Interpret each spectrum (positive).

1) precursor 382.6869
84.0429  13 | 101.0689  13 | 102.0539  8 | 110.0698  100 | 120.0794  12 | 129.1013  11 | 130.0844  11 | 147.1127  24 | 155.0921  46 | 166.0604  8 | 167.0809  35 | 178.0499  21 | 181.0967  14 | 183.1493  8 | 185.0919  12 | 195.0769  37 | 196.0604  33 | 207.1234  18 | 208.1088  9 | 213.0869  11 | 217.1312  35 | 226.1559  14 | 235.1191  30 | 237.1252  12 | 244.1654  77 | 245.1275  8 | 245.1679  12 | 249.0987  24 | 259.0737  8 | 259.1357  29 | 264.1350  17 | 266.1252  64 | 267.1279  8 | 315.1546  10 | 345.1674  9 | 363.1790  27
Small ions: 102.0539 C4H8NO2+. RT 2.6 min.

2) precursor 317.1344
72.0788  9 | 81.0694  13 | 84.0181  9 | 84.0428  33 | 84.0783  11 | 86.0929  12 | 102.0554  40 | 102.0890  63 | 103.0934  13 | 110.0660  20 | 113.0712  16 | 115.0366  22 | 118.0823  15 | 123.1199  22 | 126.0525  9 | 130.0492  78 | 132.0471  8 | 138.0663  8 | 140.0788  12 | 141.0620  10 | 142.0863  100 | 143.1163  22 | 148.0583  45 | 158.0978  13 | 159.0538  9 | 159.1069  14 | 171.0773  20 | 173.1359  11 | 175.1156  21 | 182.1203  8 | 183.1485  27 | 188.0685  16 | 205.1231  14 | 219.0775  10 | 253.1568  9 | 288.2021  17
Ion C13H21N2O7+, likely [M+H]+ of C13H20N2O7; structure open. Likely class: Carboxylic acids and derivatives. This scan alone may not settle the call. Estimated probability 0.90. RT 2.5 min.
Assigned peaks: 81.0694 C6H9+ | 84.0428 C4H6NO+ | 102.0554 C4H8NO2+ | 113.0712 C5H9N2O+ | 130.0492 C5H8NO3+ | 142.0863 C7H12NO2+ | 143.1163 C7H15N2O+ | 148.0583 C5H10NO4+ | 159.0538 C9H7N2O+ | 183.1485 C10H19N2O+ | 188.0685 C11H10NO2+

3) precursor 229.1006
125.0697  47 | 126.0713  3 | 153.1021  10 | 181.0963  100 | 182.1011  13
Tentatively cyclo(methionylpropyl), CSCCC1NC(=O)C2CCCN2C1=O or a related isomer (C10H16N2O2S, [M+H]+). Estimated probability 0.60. RT 2.5 min.
Chance of each structure for C10H16N2O2S [M+H]+: 0.60 cyclo(methionylpropyl), CSCCC1NC(=O)C2CCCN2C1=O | 0.40 not listed
Assigned peaks: 125.0697 C6H9N2O+ | 153.1021 C8H13N2O+ loss of C2H4OS | 181.0963 C9H13N2O2+ loss of CH4S

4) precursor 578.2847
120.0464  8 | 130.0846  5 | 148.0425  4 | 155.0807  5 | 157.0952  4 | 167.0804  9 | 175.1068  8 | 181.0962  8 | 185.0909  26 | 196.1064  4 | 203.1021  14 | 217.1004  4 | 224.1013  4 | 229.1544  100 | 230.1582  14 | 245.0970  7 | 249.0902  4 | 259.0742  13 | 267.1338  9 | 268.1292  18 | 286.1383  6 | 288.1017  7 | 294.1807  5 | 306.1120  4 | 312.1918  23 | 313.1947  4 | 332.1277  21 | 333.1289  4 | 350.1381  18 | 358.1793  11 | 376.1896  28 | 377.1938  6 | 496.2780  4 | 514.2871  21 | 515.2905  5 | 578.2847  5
Ion C24H44N5O9S+, likely [M+H]+ of C24H43N5O9S; structure open. Estimated probability 0.87. RT 2.3 min.
Assigned peaks: 120.0464 C4H10NOS+ | 130.0846 C6H12NO2+ | 148.0425 C5H10NO2S+ | 155.0807 C7H11N2O2+ | 167.0804 C8H11N2O2+ | 175.1068 C7H15N2O3+ | 181.0962 C9H13N2O2+ | 185.0909 C8H13N2O3+ | 203.1021 C8H15N2O4+ | 224.1013 C10H14N3O3+ | 229.1544 C11H21N2O3+ | 332.1277 C13H22N3O5S+ | 350.1381 C13H24N3O6S+ | 578.2847 C24H44N5O9S+ (precursor)

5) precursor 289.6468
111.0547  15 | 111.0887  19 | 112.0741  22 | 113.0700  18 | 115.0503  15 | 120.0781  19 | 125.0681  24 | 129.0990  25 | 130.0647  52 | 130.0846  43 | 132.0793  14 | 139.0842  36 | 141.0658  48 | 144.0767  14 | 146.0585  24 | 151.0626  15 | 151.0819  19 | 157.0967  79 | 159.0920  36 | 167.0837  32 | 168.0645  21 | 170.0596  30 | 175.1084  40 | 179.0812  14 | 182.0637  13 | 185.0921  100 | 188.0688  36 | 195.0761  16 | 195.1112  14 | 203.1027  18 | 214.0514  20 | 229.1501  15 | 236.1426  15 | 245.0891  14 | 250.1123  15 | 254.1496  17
Unassigned. RT 2.3 min.

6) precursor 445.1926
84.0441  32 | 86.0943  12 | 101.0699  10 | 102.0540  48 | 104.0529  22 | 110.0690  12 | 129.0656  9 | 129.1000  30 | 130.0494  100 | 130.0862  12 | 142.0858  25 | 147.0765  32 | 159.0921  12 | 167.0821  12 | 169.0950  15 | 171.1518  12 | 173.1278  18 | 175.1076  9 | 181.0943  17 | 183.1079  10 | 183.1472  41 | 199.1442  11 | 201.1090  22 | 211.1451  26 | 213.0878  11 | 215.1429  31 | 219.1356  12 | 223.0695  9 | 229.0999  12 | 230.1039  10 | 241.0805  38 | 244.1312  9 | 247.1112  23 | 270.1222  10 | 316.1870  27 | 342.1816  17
Small ions: 130.0494 C5H8NO3+, 102.0540 C4H8NO2+, 101.0699 C4H9N2O+, 84.0441 C4H6NO+. RT 2.4 min.

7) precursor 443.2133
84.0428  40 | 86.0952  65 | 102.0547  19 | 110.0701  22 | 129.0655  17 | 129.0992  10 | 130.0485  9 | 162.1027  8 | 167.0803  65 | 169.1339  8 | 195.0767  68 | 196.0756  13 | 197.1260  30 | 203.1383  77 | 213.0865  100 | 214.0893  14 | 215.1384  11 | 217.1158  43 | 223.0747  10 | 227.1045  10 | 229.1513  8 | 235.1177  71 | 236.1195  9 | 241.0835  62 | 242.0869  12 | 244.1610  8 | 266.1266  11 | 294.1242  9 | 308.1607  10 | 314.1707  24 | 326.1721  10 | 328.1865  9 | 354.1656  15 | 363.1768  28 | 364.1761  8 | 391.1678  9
Best ion formula, uncertain: C19H31N4O8+. Estimated probability 0.80. RT 2.7 min.
Assigned peaks: 86.0952 C5H12N+ | 102.0547 C4H8NO2+ | 110.0701 C5H8N3+ | 129.0655 C5H9N2O2+ | 130.0485 C5H8NO3+ | 162.1027 C9H12N3+ | 167.0803 C8H11N2O2+ | 169.1339 C9H17N2O+ | 195.0767 C9H11N2O3+ | 196.0756 C13H10NO+ | 197.1260 C10H17N2O2+ | 203.1383 C9H19N2O3+ | 213.0865 C9H13N2O4+ | 215.1384 C10H19N2O3+ | 217.1158 C9H17N2O4+ | 223.0747 C15H11O2+ | 227.1045 C15H15O2+ | 241.0835 C15H13O3+ | 266.1266 C16H16N3O+ | 294.1242 C17H16N3O2+ | 308.1607 C15H22N3O4+ | 314.1707 C14H24N3O5+ | 328.1865 C15H26N3O5+ | 354.1656 C16H24N3O6+ loss of C3H7NO2

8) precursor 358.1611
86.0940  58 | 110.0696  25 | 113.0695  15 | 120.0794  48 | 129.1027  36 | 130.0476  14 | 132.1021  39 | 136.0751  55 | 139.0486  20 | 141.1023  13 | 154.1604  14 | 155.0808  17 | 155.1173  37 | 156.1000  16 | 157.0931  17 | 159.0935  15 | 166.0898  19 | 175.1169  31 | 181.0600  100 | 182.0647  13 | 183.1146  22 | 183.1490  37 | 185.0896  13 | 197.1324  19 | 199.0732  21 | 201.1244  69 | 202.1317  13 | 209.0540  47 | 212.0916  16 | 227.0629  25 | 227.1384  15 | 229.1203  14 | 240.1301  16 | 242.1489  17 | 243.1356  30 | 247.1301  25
Best ion formula, uncertain: C15H24N3O7+. This scan alone may not settle the call. Estimated probability 0.75. RT 2.7 min.
Assigned peaks: 110.0696 C5H8N3+ | 113.0695 C5H9N2O+ | 120.0794 C8H10N+ | 129.1027 C6H13N2O+ | 132.1021 C6H14NO2+ | 136.0751 C8H10NO+ | 139.0486 C6H7N2O2+ | 141.1023 C7H13N2O+ | 155.0808 C7H11N2O2+ | 155.1173 C8H15N2O+ | 156.1000 C8H14NO2+ | 181.0600 C8H9N2O3+ | 183.1146 C14H15+ | 183.1490 C10H19N2O+ | 185.0896 C8H13N2O3+ | 199.0732 C13H11O2+ | 202.1317 C12H16N3+ | 209.0540 C9H9N2O4+ | 212.0916 C10H14NO4+ | 227.1384 C11H19N2O3+ | 242.1489 C11H20N3O3+

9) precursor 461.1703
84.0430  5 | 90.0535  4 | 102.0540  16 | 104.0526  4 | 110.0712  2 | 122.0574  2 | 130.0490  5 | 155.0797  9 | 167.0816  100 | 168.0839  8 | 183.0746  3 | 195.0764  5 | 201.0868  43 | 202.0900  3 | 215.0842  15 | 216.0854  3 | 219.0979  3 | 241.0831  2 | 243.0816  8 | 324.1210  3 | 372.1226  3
Best ion formula, uncertain: C18H29N4O8S+. Estimated probability 0.85. RT 2.3 min.
Assigned peaks: 84.0430 C4H6NO+ | 102.0540 C4H8NO2+ | 130.0490 C5H8NO3+ | 155.0797 C7H11N2O2+ | 167.0816 C8H11N2O2+ | 195.0764 C9H11N2O3+ | 201.0868 C8H13N2O4+

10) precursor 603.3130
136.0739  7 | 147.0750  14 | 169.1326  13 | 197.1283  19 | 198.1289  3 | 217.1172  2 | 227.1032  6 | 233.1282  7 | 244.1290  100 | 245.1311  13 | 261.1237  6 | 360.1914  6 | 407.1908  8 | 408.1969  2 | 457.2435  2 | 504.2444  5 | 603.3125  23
[M+H]+ of C29H42N6O8; probably CC(C)C(N)C(=O)N1CCCC1C(=O)NC(Cc1ccc(O)cc1)C(=O)N1CCCC1C(=O)NC(CCC(N)=O)C(=O)O or a near isomer. Likely class: Polypeptides. Estimated probability 0.80. RT 2.8 min.
Chance of each structure for C29H42N6O8 [M+H]+: 0.80 CC(C)C(N)C(=O)N1CCCC1C(=O)NC(Cc1ccc(O)cc1)C(=O)N1CCCC1C(=O)NC(CCC(N)=O)C(=O)O | 0.20 not listed
Assigned peaks: 147.0750 C5H11N2O3+ | 169.1326 C9H17N2O+ | 197.1283 C10H17N2O2+ | 233.1282 C13H17N2O2+ | 244.1290 C10H18N3O4+ | 261.1237 C14H17N2O3+ | 407.1908 C19H27N4O6+ | 504.2444 C24H34N5O7+ loss of C5H9NO | 603.3125 C29H43N6O8+ (precursor)

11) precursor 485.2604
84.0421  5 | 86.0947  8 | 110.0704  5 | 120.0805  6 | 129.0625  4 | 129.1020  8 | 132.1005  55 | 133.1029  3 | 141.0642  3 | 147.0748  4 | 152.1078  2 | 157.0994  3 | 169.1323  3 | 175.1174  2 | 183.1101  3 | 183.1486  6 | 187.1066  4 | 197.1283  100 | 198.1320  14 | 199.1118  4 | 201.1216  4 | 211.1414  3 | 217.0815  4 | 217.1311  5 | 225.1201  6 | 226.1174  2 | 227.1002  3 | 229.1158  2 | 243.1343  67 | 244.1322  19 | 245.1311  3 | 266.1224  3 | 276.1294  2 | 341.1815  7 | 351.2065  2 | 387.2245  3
The ion is C22H37N4O8+. This scan alone may not settle the call. Estimated probability 0.94. RT 2.7 min.
Assigned peaks: 86.0947 C5H12N+ | 110.0704 C5H8N3+ | 120.0805 C8H10N+ | 129.1020 C6H13N2O+ | 132.1005 C6H14NO2+ | 183.1486 C10H19N2O+ | 197.1283 C10H17N2O2+ | 201.1216 C9H17N2O3+ | 217.1311 C13H17N2O+ | 243.1343 C11H19N2O4+ | 244.1322 C15H18NO2+

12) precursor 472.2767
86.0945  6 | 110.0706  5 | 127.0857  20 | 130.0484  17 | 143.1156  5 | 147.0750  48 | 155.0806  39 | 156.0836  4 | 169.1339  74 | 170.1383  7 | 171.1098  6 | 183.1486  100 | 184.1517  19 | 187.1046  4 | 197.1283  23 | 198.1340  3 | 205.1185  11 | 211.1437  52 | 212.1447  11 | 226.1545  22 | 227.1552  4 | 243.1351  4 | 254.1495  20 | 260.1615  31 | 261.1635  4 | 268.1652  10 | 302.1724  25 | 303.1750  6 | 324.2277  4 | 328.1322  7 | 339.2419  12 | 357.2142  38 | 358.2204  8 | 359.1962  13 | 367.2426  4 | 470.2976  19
Ion C21H38N5O7+, likely [M+H]+ of C21H37N5O7; structure open. Likely class: Polypeptides. Estimated probability 0.80. RT 2.7 min.
Assigned peaks: 110.0706 C5H8N3+ | 127.0857 C6H11N2O+ | 130.0484 C5H8NO3+ | 147.0750 C5H11N2O3+ | 155.0806 C7H11N2O2+ | 169.1339 C9H17N2O+ | 183.1486 C10H19N2O+ | 197.1283 C10H17N2O2+ | 205.1185 C8H17N2O4+ | 211.1437 C11H19N2O2+ | 226.1545 C11H20N3O2+ | 254.1495 C12H20N3O3+ | 268.1652 C13H22N3O3+ | 302.1724 C18H24NO3+ | 359.1962 C20H27N2O4+

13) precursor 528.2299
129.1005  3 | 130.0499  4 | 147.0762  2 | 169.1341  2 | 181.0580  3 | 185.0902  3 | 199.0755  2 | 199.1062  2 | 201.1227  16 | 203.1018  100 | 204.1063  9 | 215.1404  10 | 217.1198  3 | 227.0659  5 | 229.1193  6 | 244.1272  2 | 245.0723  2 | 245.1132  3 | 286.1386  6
Best ion formula, uncertain: C22H34N5O10+. Estimated probability 0.73. RT 2.5 min.
Assigned peaks: 201.1227 C9H17N2O3+ | 203.1018 C8H15N2O4+ | 227.0659 C9H11N2O5+ | 286.1386 C12H20N3O5+

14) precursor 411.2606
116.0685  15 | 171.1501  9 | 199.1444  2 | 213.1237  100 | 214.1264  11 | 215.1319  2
[M+H]+ of C20H34N4O5; probably CC(C)C(N)C(=O)NC(C(=O)N1CCCC1C(=O)N1CCCC1C(=O)O)C(C)C or a near isomer. Likely class: Polypeptides. Estimated probability 0.78. RT 2.3 min.
Chance of each structure for C20H34N4O5 [M+H]+: 0.78 CC(C)C(N)C(=O)NC(C(=O)N1CCCC1C(=O)N1CCCC1C(=O)O)C(C)C | 0.22 not listed
Assigned peaks: 213.1237 C10H17N2O3+

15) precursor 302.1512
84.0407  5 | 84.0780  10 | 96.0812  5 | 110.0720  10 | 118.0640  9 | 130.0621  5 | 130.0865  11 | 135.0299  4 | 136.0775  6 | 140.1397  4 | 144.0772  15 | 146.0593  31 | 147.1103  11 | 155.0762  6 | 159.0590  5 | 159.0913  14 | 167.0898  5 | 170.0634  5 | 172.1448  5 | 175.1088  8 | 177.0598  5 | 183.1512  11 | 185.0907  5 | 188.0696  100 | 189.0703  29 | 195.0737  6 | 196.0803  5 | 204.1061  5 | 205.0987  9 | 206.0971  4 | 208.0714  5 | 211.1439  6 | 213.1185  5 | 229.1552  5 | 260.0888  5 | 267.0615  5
Best ion formula, uncertain: C16H20N3O3+. This scan alone may not settle the call. Estimated probability 0.75. RT 2.3 min.
Assigned peaks: 96.0812 C6H10N+ | 118.0640 C8H8N+ | 130.0865 C6H12NO2+ | 146.0593 C9H8NO+ | 159.0913 C10H11N2+ | 185.0907 C8H13N2O3+ | 188.0696 C11H10NO2+ | 195.0737 C9H11N2O3+ | 206.0971 C15H12N+ loss of CH8N2O3 | 208.0714 C9H10N3O3+ loss of C7H10

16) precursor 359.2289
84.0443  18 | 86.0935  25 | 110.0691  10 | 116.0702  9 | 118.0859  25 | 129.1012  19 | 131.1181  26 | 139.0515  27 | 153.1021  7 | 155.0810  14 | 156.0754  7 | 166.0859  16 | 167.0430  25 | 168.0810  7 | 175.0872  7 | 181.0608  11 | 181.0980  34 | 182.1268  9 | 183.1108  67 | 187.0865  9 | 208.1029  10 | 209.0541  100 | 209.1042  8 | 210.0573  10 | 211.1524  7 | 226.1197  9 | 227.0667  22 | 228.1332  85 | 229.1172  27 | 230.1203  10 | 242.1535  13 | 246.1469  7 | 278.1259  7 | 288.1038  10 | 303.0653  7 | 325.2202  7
Ion C16H31N4O5+, likely [M+H]+ of C16H30N4O5; structure open. Likely class: Carboxylic acids and derivatives. Estimated probability 0.93. RT 2.6 min.
Chance of each structure for C16H30N4O5 [M+H]+: 0.07 Ile-Gln-Val, CCC(C)C(N)C(=O)NC(CCC(N)=O)C(=O)NC(C(=O)O)C(C)C | 0.04 Leu-Gln-Val, CC(C)CC(N)C(=O)NC(CCC(N)=O)C(=O)NC(C(=O)O)C(C)C | 0.89 not listed
Assigned peaks: 84.0443 C4H6NO+ | 116.0702 C5H10NO2+ | 118.0859 C5H12NO2+ | 129.1012 C6H13N2O+ | 131.1181 C6H15N2O+ | 153.1021 C8H13N2O+ | 155.0810 C7H11N2O2+ | 156.0754 C6H10N3O2+ | 166.0859 C9H12NO2+ | 167.0430 C7H7N2O3+ | 168.0810 C12H10N+ | 175.0872 C10H11N2O+ | 181.0608 C8H9N2O3+ | 182.1268 C9H16N3O+ | 183.1108 C9H15N2O2+ | 187.0865 C11H11N2O+ | 211.1524 C10H19N4O+ | 228.1332 C10H18N3O3+ | 229.1172 C10H17N2O4+ | 246.1469 C15H20NO2+

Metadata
Source: Staphylococcus aureus
Instrument: impact
This injection: method: positive polarity, MS2; strain: D712; medium: CA-MHB; time: 4.50 h
Project: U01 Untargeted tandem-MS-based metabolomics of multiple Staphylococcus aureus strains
